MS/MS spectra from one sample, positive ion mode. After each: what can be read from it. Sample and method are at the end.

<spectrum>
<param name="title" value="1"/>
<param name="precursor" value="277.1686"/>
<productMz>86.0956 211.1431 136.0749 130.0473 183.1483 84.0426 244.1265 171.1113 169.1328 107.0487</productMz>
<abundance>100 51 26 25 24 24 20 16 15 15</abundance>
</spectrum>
Tentative composition C19H21N2+. This scan alone may not settle the call. Much of the strong signal is not assigned to this ion. Retention time: 2.4 min.

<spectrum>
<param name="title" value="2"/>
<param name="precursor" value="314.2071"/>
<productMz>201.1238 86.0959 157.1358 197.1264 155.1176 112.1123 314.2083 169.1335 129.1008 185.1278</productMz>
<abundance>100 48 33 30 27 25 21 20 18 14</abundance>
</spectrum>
The ion is C15H28N3O4+. Class: Carboxylic acids and derivatives. This scan alone may not settle the call. Estimated probability 0.97. Retention time: 2.4 min.
Fragment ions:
86.0959: C5H12N+
112.1123: C7H14N+
129.1008: C6H13N2O+
155.1176: C8H15N2O+
169.1335: C9H17N2O+
185.1278: C9H17N2O2+
197.1264: C10H17N2O2+
201.1238: C12H15N3+•

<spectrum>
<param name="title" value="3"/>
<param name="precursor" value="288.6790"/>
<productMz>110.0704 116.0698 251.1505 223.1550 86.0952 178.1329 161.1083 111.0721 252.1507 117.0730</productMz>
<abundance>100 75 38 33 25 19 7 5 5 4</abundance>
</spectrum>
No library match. Formula: undetermined. Low-mass fragments fit 86.0952 C5H12N+. Retention time: 2.5 min.

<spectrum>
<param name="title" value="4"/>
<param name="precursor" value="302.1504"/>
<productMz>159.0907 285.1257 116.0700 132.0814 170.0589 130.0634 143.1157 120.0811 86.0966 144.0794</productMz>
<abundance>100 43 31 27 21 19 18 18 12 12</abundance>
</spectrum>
[M+H]+ of C16H19N3O3; probably trp-pro, NC(Cc1c[nH]c2ccccc12)C(=O)N1CCCC1C(=O)O or a near isomer. Estimated probability 0.77. Retention time: 2.4 min.
Possible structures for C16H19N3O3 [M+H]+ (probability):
0.77 trp-pro, NC(Cc1c[nH]c2ccccc12)C(=O)N1CCCC1C(=O)O
0.23 something else
Fragment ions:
86.0966: C5H12N+
116.0700: C5H10NO2+
120.0811: C8H10N+
130.0634: C9H8N+
144.0794: C10H10N+
159.0907: C10H11N2+
170.0589: C11H8NO+

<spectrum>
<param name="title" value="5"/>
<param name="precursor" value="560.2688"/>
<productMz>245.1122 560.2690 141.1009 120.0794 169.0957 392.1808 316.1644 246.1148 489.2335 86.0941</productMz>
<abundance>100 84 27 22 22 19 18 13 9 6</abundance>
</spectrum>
[M+H]+ of C27H37N5O8; probably CC(N)C(=O)N1CCCC1C(=O)NC(Cc1ccccc1)C(=O)N1CCCC1C(=O)NC(CCC(=O)O)C(=O)O or a near isomer. Class: Polypeptides. Estimated probability 0.76. Retention time: 2.4 min.
Possible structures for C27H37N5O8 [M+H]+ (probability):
0.76 CC(N)C(=O)N1CCCC1C(=O)NC(Cc1ccccc1)C(=O)N1CCCC1C(=O)NC(CCC(=O)O)C(=O)O
0.24 something else
Fragment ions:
120.0794: C8H10N+
141.1009: C7H13N2O+
169.0957: C8H13N2O2+
245.1122: C10H17N2O5+
316.1644: C17H22N3O3+
489.2335: C24H33N4O7+

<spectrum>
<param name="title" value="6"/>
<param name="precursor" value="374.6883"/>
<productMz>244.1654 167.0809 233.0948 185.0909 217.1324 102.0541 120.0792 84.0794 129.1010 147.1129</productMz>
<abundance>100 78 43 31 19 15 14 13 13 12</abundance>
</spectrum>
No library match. Formula: undetermined. Low-mass fragments fit 102.0541 C4H8NO2+, 84.0794 C5H10N+. Retention time: 2.4 min.

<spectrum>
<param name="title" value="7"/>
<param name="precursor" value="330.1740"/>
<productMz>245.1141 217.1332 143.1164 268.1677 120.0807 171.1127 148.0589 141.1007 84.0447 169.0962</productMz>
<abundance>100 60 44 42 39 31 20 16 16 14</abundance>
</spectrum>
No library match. Formula: undetermined. Low-mass fragments fit 120.0807 C8H10N+, 84.0447 C4H6NO+. Retention time: 2.5 min.

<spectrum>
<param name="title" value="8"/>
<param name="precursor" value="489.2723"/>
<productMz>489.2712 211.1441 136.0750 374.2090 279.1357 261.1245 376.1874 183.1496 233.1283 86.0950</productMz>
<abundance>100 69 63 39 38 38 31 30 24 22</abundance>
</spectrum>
Tentatively CC(C)CC(N)C(=O)N1CCCC1C(=O)NC(Cc1ccc(O)cc1)C(=O)N1CCCC1C(=O)O or a related isomer (C25H36N4O6, [M+H]+). Class: Polypeptides. Estimated probability 0.52. Retention time: 2.5 min.
Possible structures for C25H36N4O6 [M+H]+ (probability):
0.34 CC(C)CC(N)C(=O)N1CCCC1C(=O)NC(Cc1ccc(O)cc1)C(=O)N1CCCC1C(=O)O
0.06 CCC(C)C(N)C(=O)N1CCCC1C(=O)NC(Cc1ccc(O)cc1)C(=O)N1CCCC1C(=O)O (in silico)
0.60 something else
Fragment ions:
86.0950: C5H12N+
136.0750: C8H10NO+
211.1441: C11H19N2O2+
233.1283: C13H17N2O2+
279.1357: C19H19O2+
489.2712: C25H37N4O6+ (precursor)

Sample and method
Species named by the depositors: Homo sapiens
MS platform: maXis
This injection: strain: Bifidobacterium breve EX336960VC19; medium: reinforced clostridial medium; method: C18 reverse phase, positive ESI, maXis Impact HD; extract: SPE, 100% methanol elution; material: culture supernatant; setting: anaerobic
Title: HMP cultures full set
